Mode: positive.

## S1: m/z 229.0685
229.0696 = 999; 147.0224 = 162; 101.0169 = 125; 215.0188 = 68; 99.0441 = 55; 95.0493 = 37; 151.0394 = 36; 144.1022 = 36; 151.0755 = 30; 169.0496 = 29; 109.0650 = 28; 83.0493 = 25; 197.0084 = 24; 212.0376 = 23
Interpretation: Best ion formula, uncertain: C8H14NaO6+. A better scan would help confirm this. Retention time: 3.4 min.

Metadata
Source given for the study: environmental samples
Instrument: Q Exactive
Extract: solid-phase extraction (PPL)
Material: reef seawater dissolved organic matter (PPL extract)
Setting: coral reef, Moorea
Title: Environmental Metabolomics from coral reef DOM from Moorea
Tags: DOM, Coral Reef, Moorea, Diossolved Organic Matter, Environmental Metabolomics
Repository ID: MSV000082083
